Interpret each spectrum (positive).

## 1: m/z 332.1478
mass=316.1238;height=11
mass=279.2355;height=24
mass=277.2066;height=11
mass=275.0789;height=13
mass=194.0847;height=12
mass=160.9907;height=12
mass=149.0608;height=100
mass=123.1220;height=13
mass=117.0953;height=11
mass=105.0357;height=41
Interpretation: Tentative composition C18H22NO5+. Elutes at 4.2 min.

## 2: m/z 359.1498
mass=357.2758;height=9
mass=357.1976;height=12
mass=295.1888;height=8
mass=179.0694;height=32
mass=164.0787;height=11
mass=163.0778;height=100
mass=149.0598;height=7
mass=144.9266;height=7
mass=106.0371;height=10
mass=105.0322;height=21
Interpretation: Tentative composition C20H23O6+. Some main peaks are unassigned, so the spectrum may be mixed. Elutes at 5.3 min.

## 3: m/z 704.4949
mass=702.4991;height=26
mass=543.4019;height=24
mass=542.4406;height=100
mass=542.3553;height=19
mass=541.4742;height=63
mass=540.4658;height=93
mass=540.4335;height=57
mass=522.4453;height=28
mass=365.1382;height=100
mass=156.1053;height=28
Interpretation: Mass differences fit C6H10O5 to 542.4406. No confident formula. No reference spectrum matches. Elutes at 7.9 min.

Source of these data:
Sample origin: Homo sapiens
Mass spectrometer: maXis
Method: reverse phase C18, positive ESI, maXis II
Treatment: decomposition of donor body outdoors
Extract: 80% methanol
Material: skin swab
Clinical group: deceased
Data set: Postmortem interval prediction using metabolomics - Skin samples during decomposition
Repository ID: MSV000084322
